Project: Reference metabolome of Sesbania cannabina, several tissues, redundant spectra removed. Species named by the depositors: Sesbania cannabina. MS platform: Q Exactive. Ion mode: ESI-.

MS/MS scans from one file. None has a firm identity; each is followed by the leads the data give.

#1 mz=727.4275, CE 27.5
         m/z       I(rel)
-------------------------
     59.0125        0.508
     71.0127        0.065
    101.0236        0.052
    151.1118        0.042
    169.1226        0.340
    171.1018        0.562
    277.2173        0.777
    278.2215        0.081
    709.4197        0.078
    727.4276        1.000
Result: Ranked ion formulas (unconfirmed): C39H59N4O9- (score 0.09, explains 90%).

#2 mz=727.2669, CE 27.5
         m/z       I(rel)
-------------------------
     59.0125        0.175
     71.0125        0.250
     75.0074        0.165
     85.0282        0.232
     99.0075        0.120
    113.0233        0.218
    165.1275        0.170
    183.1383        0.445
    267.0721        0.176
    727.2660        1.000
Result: Ranked ion formulas (unconfirmed): C31H43N4O16- (score 0.18, explains 96%).

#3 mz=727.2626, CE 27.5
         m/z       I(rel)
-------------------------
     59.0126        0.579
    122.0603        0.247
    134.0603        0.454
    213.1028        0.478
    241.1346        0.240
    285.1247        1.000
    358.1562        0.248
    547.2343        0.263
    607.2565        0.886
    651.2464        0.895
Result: Likely Sao-PxB, C=CC1=C(C)C(=Cc2[nH]c(C3c4[nH]c(Cc5[nH]c(C=O)c(C)c5CCOC(=O)CC(=O)O)c(C)c4C(=O)C3C(=O)OC)c(CCC(=O)O)c2C)NC1=O or a close isomer (C38H40N4O11, [M-H]-). Estimated probability 0.78.
Peak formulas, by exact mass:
m/z 651.2464 C36H35N4O8-
m/z 358.1562 C22H20N3O2-
m/z 285.1247 C16H17N2O3-
m/z 241.1346 C15H17N2O-
m/z 213.1028 C13H13N2O-
Ranked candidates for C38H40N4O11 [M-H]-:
Sao-PxB, C=CC1=C(C)C(=Cc2[nH]c(C3c4[nH]c(Cc5[nH]c(C=O)c(C)c5CCOC(=O)CC(=O)O)c(C)c4C(=O)C3C(=O)OC)c(CCC(=O)O)c2C)NC1=O (28%)
C=CC1=C(C)C(=Cc2[nH]c(C3c4[nH]c(Cc5[nH]c(C=O)c(C)c5CCOC(=O)CC(=O)OC)c(C)c4C(=O)C3C(=O)O)c(CCC(=O)O)c2C)NC1=O (in silico) (5%)
something else (67%)

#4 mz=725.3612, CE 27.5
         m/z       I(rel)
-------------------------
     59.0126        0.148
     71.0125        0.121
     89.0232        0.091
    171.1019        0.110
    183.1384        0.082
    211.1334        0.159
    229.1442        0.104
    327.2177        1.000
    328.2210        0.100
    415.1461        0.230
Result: Ion formula probably C33H57O17-. Estimated probability 0.56.
Peak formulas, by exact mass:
m/z 415.1461 C15H27O13-
m/z 327.2177 C18H31O5-
m/z 229.1442 C12H21O4-
m/z 211.1334 C12H19O3-
m/z 183.1384 C11H19O2-
m/z 171.1019 C9H15O3-

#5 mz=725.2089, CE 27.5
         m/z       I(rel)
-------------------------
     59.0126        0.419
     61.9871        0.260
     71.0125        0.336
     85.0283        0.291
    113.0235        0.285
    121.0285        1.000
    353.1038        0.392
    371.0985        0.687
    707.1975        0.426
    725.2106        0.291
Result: Mass differences fit H2O to 707.1975. Ranked ion formulas (unconfirmed): C37H33N4O12- (score 0.12, explains 89%).

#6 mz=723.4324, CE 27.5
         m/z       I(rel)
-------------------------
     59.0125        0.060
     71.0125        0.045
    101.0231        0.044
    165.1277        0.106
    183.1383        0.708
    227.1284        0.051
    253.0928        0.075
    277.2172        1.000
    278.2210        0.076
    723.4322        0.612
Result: Ion formula probably C39H63O12-. Estimated probability 0.50.
Peak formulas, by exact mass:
m/z 723.4322 C39H63O12- (precursor)
m/z 277.2172 C18H29O2-
m/z 253.0928 C9H17O8-
m/z 227.1284 C12H19O4-
m/z 183.1383 C11H19O2-
m/z 165.1277 C11H17O-

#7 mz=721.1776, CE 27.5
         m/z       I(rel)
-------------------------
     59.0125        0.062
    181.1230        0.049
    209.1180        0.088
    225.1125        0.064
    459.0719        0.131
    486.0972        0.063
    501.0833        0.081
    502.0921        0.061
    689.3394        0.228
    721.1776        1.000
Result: No annotation.

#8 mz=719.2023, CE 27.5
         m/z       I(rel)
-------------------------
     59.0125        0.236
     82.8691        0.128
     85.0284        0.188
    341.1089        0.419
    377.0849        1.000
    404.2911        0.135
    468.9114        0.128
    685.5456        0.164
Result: Ranked ion formulas (unconfirmed): C24H40N4O19P- (score 0.60, explains 72%).

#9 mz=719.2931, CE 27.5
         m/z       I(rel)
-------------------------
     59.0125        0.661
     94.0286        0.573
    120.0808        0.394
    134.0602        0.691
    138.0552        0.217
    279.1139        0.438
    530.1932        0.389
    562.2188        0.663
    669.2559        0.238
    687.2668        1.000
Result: Mass differences fit CH4O to 687.2668. Ranked ion formulas (unconfirmed): C37H43N4O11- (score 0.08, explains 87%).

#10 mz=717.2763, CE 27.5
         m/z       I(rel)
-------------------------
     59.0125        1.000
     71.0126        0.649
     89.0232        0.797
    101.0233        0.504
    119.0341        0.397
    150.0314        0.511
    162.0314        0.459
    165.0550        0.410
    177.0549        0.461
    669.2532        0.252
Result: Low-mass fragments fit 150.0314 C6H4N3O2-.

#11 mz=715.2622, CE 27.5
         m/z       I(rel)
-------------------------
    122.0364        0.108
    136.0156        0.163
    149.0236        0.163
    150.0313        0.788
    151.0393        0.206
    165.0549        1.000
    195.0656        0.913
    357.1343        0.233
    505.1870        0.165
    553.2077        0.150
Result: Low-mass fragments fit 150.0313 C6H4N3O2-, 122.0364 C5H4N3O-.

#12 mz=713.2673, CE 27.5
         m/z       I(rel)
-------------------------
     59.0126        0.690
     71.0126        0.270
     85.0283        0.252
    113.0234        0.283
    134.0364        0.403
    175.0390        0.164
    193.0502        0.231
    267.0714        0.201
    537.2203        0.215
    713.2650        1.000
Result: C33H45O17-; most likely C33H46O17 as [M-H]-. No structure assigned.

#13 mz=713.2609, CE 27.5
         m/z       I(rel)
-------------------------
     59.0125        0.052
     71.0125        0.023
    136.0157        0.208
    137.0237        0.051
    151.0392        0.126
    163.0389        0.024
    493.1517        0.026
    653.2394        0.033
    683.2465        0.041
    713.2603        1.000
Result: Mass differences fit C2H4O2 to 653.2394.

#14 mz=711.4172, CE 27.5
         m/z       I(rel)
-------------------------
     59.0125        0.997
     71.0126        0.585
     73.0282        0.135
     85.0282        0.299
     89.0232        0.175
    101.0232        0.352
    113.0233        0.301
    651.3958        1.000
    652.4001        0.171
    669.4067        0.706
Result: Mass differences fit C2H2O to 669.4067, C2H4O2 to 651.3958.

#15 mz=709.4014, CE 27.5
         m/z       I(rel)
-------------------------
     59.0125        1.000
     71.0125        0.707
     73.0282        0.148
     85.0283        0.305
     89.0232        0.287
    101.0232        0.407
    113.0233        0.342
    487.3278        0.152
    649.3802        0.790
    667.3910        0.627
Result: Mass differences fit C2H2O to 667.3910, C2H4O2 to 649.3802.
